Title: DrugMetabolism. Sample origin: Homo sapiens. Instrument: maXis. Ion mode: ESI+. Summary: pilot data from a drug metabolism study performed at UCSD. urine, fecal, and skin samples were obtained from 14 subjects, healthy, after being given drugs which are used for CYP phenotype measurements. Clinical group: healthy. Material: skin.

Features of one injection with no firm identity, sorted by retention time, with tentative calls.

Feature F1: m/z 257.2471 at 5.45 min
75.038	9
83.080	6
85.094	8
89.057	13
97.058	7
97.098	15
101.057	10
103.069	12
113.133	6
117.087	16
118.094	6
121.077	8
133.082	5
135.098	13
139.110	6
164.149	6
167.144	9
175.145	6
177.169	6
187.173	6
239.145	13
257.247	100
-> Composition C16H33O2+; not identified further. This scan alone may not settle the call.

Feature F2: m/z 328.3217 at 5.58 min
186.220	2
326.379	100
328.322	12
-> Best ion formula, uncertain: C20H42NO2+. Some main peaks are unassigned, so the spectrum may be mixed.

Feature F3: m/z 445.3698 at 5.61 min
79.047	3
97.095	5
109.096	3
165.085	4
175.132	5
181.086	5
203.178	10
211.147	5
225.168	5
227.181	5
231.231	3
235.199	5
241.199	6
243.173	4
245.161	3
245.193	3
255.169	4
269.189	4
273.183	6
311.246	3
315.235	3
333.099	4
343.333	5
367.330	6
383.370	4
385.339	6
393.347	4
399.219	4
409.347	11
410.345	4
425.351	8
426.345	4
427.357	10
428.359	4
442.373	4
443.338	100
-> Composition C29H49O3+; not identified further. This scan alone may not settle the call.

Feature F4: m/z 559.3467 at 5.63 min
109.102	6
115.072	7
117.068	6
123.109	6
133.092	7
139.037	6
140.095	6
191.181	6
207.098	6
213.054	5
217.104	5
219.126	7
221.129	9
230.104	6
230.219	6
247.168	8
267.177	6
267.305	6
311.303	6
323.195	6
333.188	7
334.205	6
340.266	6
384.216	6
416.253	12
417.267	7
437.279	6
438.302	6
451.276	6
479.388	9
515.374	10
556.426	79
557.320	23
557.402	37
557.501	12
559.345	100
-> Neutral losses: SO3 to 479.388. Low-mass fragments fit 109.102 C8H13+. Formula: undetermined. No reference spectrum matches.

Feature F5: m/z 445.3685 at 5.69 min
83.082	5
97.097	2
121.103	4
123.115	4	C9H15+
135.114	4
159.080	3	C11H11O+
159.113	3
161.091	3
163.145	3
173.099	3
213.169	3
221.113	3
233.154	4	C15H21O2+
237.162	3	C18H21+
245.152	3	C16H21O2+
255.178	3
259.170	3	C17H23O2+
273.182	4	C18H25O2+
287.200	9	C19H27O2+
287.273	3	C21H35+
288.204	4
301.218	3
329.252	3
333.285	3
381.347	5	C28H45+
389.172	4
391.332	7	C29H43+
408.336	3
409.348	11	C29H45O+
425.337	12
426.348	3
427.357	30	C29H47O2+
428.363	13
429.361	5
443.334	42
445.369	100	precursor
-> Best ion formula, uncertain: C29H49O3+.

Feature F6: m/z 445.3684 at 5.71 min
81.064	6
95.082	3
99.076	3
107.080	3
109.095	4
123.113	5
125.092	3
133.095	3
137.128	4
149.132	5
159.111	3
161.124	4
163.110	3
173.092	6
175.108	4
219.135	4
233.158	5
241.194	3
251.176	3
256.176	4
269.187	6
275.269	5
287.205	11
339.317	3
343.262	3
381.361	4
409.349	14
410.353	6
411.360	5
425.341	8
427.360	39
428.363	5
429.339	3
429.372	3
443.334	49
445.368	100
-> Best ion formula, uncertain: C29H49O3+. This scan alone may not settle the call.

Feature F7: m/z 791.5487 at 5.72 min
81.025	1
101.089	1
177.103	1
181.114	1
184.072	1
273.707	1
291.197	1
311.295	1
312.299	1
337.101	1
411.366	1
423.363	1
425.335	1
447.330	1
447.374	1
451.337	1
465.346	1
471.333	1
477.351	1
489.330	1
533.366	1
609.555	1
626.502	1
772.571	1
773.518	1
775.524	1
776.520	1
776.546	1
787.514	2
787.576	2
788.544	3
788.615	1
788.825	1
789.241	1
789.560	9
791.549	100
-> Best ion formula, uncertain: C44H81NaO8P+. Another ion of the same compound would help confirm this.

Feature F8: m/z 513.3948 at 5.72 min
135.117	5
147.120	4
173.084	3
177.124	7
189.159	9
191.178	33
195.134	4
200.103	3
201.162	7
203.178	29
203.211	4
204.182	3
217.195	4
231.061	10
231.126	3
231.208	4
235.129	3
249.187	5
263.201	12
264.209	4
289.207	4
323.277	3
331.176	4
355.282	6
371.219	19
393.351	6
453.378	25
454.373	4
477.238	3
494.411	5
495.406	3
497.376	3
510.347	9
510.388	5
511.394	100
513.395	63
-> Best ion formula, uncertain: C33H53O4+.

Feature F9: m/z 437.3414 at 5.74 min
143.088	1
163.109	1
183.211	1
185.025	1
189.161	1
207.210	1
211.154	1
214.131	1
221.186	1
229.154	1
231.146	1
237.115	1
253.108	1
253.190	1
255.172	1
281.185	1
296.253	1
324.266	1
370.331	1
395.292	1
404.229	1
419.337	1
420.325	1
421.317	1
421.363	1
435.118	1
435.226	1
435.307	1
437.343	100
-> Best ion formula, uncertain: C30H45O2+. This scan alone may not settle the call.

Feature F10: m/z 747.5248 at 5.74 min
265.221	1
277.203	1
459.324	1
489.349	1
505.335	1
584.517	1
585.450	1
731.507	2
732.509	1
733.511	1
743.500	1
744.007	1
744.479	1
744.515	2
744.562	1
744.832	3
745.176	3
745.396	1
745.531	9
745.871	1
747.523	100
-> Best ion formula, uncertain: C38H76NaO12+. Another ion of the same compound would help confirm this.

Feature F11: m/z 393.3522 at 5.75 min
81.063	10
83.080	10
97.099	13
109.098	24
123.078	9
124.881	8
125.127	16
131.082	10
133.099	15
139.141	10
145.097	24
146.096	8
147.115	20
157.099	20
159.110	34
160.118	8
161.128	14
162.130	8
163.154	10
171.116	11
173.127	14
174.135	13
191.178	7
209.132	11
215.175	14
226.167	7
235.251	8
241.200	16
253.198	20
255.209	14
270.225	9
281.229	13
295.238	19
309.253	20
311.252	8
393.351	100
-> Composition C29H45+; not identified further. This scan alone may not settle the call. Some main peaks are unassigned, so the spectrum may be mixed.

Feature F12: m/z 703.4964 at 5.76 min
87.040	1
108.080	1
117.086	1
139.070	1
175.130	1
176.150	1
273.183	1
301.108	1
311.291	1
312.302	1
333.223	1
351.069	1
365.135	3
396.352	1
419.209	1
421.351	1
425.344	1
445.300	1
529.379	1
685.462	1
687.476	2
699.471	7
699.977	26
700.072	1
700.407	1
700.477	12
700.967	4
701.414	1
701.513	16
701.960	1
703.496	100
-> Composition C36H72NaO11+; not identified further. Another ion of the same compound would help confirm this.

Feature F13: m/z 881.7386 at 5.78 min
441.373	100	C30H49O2+
442.376	33
443.380	5
879.566	2
-> Best ion formula, uncertain: C60H97O4+. Class: Prenol lipids.

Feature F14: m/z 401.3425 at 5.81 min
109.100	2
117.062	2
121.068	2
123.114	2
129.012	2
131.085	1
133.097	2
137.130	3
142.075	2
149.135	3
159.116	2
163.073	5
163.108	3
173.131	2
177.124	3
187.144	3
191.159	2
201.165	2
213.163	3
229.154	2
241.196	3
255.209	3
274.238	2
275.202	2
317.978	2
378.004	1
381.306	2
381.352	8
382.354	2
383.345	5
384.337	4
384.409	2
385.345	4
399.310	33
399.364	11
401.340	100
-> Composition C27H45O2+; not identified further. This scan alone may not settle the call.

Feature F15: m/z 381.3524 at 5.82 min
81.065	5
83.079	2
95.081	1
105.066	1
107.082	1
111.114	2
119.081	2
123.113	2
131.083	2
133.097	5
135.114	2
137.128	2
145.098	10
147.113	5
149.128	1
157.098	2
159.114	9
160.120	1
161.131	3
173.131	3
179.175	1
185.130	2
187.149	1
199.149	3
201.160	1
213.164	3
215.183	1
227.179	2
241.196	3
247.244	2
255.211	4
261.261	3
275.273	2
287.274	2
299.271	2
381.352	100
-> Best ion formula, uncertain: C28H45+. This scan alone may not settle the call.

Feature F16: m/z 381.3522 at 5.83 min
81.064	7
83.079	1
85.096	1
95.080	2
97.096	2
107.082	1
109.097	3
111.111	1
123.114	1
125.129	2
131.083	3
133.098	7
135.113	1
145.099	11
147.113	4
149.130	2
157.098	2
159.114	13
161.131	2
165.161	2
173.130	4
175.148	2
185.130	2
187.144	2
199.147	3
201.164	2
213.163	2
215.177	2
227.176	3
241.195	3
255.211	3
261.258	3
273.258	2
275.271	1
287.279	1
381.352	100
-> Composition C28H45+; not identified further.
